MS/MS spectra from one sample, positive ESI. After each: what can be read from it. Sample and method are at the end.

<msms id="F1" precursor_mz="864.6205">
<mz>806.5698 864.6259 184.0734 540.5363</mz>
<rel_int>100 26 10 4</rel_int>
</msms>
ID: Ion formula probably C46H88NO13+. The selected precursor is its M+2 isotope peak. It comes off at 365 s.

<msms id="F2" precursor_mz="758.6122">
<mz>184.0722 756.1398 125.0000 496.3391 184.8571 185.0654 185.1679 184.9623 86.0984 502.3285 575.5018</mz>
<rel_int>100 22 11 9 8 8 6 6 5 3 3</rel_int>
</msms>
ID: C42H85N3O6P+; most likely C42H81N2O6P as [M+NH4]+. No structure assigned. Estimated probability 0.81. It comes off at 367 s.
Peak assignments: 125.0000 C2H6O4P+; 184.0722 C7H10N3O3+

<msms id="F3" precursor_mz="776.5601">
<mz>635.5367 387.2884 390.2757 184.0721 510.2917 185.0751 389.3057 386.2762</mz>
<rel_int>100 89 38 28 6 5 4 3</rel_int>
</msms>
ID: Composition C45H79NO7P+; not identified further. Likely class: Glycerophospholipids. Estimated probability 0.99. It comes off at 404 s.
Peak assignments: 184.0721 C9H12O4+•; 387.2884 C25H39O3+; 389.3057 C25H41O3+; 390.2757 C20H41NO4P+

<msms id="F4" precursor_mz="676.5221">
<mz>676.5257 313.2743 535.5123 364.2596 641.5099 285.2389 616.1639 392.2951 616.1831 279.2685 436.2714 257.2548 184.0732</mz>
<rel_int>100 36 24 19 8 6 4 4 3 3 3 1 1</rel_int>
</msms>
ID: Tentatively the lipid PE O-32:1 (C37H74NO7P, [M+H]+). Estimated probability 0.60. It comes off at 421 s.
Peak assignments: 279.2685 C19H35O+; 313.2743 C19H37O3+; 364.2596 C18H39NO4P+; 392.2951 C20H43NO4P+; 535.5123 C35H67O3+ (loss of C2H8NO4P); 676.5257 precursor

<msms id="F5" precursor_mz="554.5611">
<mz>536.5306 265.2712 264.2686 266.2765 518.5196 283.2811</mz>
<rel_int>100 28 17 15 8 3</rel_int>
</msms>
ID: Ion formula probably C34H72N3O2+. This ion alone may not settle the call. Estimated probability 0.67. It comes off at 429 s.
Peak assignments: 264.2686 C18H34N+

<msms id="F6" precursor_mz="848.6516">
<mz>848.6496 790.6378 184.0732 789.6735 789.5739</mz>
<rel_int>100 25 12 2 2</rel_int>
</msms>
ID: Ion formula probably C50H91NO7P+. This spectrum alone may not be enough to confirm it. It comes off at 458 s.

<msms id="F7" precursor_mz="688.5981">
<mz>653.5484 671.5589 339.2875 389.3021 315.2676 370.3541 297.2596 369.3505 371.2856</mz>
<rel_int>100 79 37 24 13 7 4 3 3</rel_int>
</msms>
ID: Tentative formulas, best first: C42H78N3O4+, score 0.09. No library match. It comes off at 478 s.

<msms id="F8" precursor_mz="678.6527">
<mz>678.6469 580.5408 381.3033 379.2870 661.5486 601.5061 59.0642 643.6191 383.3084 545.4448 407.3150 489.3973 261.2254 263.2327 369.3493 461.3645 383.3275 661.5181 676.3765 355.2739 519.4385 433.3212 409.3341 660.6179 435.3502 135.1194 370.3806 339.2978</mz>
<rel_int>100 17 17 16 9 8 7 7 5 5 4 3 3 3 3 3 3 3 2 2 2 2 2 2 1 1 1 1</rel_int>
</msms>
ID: Losses from the precursor: H2O + NH3 to 643.6191. No confident formula. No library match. It comes off at 486 s.

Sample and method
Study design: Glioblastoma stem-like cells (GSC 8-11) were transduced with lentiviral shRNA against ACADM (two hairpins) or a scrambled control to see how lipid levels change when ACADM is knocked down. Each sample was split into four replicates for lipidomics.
Run type: pooled QC
Study: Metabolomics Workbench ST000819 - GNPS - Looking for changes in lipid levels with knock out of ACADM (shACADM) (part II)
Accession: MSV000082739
